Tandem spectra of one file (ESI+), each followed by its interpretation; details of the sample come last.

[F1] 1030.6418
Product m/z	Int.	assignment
1030.6353	999	precursor
917.5544	546
805.4617	309
804.4566	456
787.4523	424
786.4492	767
715.4692	267
714.4711	986
708.4238	267
707.4240	879
690.4373	231
689.4437	245
644.4389	256
643.4257	357
595.3469	244
594.3651	311
594.3390	479
544.3585	241
481.2563	611
464.2447	307
463.2480	579
392.2690	601
391.2693	697
375.2656	251
368.1741	265
320.2249	416
268.1650	229
267.1612	358	C16H19N4+
-> Tentatively Digyalipopeptide A, CC(C)CCCCCCCCCC1CC(=O)NC(CCC(=O)O)C(=O)NC(C(C)C)C(=O)NC(CC(=O)O)C(=O)NC(CC(C)C)C(=O)NC(C(C)C)C(=O)NC(CC(C)C)C(=O)NC(C(C)C)C(=O)O1 or a related isomer (C51H89N7O13, [M+Na]+). Retention 2.7 min.

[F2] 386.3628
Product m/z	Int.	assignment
341.1893	39
339.1804	30
294.0142	54
198.1272	169
191.0735	53
177.8535	93
116.0775	37
115.0734	838	C6H11O2+
103.0537	104	C8H7+
102.0891	31
93.0726	60
91.0525	105	C7H7+
88.0740	211	C4H10NO+
73.0266	65	C3H5O2+
71.0685	215
71.0469	549
70.0637	999	C4H8N+
58.0617	203
57.0701	809	C4H9+
-> Ion formula probably C23H48NO3+. A better scan would help confirm this. Retention 2.7 min.

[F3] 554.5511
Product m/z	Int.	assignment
311.2878	25
298.3043	22
106.0833	37
102.0907	64
100.0460	27
95.0838	72	C7H11+
89.0765	50
88.0752	410
87.0409	26
86.0584	25
85.0993	44	C6H13+
83.0846	21
81.0701	53	C6H9+
73.0272	36
71.0846	384	C5H11+
70.0650	309
69.0707	58	C5H9+
69.0327	22
68.0483	28
67.0532	59	C5H7+
59.0696	22
58.0712	97
57.0693	999	C4H9+
57.0334	28
55.0540	29
-> Ion formula probably C35H72NO3+. Retention 2.7 min.

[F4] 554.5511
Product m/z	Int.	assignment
491.5965	24
407.6781	41
313.2941	25
311.2849	28
270.2837	25
231.1263	21
116.1029	23
106.0877	38
102.0910	128
95.0853	21
94.0699	42
88.0742	352
85.0998	46	C6H13+
84.0846	22
83.0874	24
82.0723	21
81.0718	34
73.0273	23
72.0863	35
71.0851	289	C5H11+
70.0647	541
69.0696	121	C5H9+
67.0531	30
58.0655	129
57.0695	999	C4H9+
56.0586	29
55.0536	302	C4H7+
-> Ion formula probably C35H72NO3+. Retention 2.7 min.

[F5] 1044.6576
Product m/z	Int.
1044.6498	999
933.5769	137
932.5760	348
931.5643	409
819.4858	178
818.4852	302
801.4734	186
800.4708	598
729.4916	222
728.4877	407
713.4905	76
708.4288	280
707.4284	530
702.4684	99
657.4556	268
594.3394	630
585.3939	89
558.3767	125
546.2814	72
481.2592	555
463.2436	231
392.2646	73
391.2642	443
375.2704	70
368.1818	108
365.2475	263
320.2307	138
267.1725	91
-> Tentatively CCC(C)CCCCCCCCC1CC(=O)NC(CCC(=O)O)C(=O)NC(CC(C)C)C(=O)NC(CC(C)C)C(=O)NC(C(C)C)C(=O)NC(CC(=O)O)C(=O)NC(CC(C)C)C(=O)NC(C(C)C)C(=O)O1 or a related isomer (C52H91N7O13, [M+Na]+). Likely class: Peptidomimetics. Retention 2.8 min.

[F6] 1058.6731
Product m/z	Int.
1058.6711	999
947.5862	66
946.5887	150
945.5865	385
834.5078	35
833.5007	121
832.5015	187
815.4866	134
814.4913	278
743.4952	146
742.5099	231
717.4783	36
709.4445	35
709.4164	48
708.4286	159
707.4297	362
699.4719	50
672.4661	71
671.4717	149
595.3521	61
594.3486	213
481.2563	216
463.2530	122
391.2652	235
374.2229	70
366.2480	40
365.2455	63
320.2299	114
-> Tentatively CC(C)CCCCCCCCCCC1OC(=O)C(CC(C)C)NC(=O)C(CC(C)C)NC(=O)C(CC(=O)O)NC(=O)C(C(C)C)NC(=O)C(CC(C)C)NC(=O)C(CC(C)C)NC(=O)C(CCC(=O)O)NC1=O or a related isomer (C53H93N7O13, [M+Na]+). Likely class: Peptidomimetics. Retention 2.8 min.

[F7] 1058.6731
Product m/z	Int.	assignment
1058.6715	999	precursor
947.5879	37
946.5847	236
945.5841	368
833.4995	154
832.5068	162
816.4836	41
815.4888	153
814.4908	267
743.5118	120
742.5126	286
717.4709	42
708.4269	116
707.4288	335
672.4783	60
671.4670	125
595.3489	64
594.3427	287
482.2594	35
481.2599	301
464.2542	40
463.2516	144
392.2665	49
391.2671	385
365.2494	72
347.2348	40
320.2265	105	C13H30N5O4+
267.1629	51	C9H23N4O5+
-> Tentatively CC(C)CCCCCCCCCCC1OC(=O)C(CC(C)C)NC(=O)C(CC(C)C)NC(=O)C(CC(=O)O)NC(=O)C(C(C)C)NC(=O)C(CC(C)C)NC(=O)C(CC(C)C)NC(=O)C(CCC(=O)O)NC1=O or a related isomer (C53H93N7O13, [M+Na]+). Retention 2.8 min.

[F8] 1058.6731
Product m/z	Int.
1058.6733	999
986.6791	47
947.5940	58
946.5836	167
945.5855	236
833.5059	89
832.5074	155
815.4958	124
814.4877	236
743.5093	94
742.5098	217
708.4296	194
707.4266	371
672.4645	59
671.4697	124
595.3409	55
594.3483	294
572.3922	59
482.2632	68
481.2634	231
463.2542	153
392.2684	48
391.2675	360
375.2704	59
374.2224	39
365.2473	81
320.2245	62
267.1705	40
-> Likely formula C53H93N7O13 ([M+Na]+, ion C53H93N7NaO13+). A better scan would help confirm this. Retention 2.8 min.
Possible structures for C53H93N7O13 [M+Na]+ (probability): CC(C)CCCCCCCCCCC1OC(=O)C(CC(C)C)NC(=O)C(CC(C)C)NC(=O)C(CC(=O)O)NC(=O)C(C(C)C)NC(=O)C(CC(C)C)NC(=O)C(CC(C)C)NC(=O)C(CCC(=O)O)NC1=O: 0.05; Surfactin C, CC(C)CCCCCCCCCC1CC(O)=NC(CCC(=O)O)C(O)=NC(CC(C)C)C(O)=NC(CC(C)C)C(O)=NC(C(C)C)C(O)=NC(CC(=O)O)C(O)=NC(CC(C)C)C(O)=NC(CC(C)C)C(=O)O1: 0.05; CCC(C)CCCCCCCCC1CC(O)=NC(CCC(=O)O)C(O)=NC(CC(C)C)C(O)=NC(CC(C)C)C(O)=NC(C(C)C)C(O)=NC(CC(=O)O)C(O)=NC(CC(C)C)C(O)=NC(CC(C)C)C(=O)O1: 0.03; other: 0.87

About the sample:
Source: Antarctic bacteria
Mass spectrometer: Agilent QTOF
Preparation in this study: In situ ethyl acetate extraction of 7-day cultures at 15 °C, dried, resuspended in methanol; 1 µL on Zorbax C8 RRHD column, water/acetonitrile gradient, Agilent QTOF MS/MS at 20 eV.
Medium: YES
Study: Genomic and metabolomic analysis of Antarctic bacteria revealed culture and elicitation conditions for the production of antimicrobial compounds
Keywords: Metabolome, Antarctic, Bacteria
Accession: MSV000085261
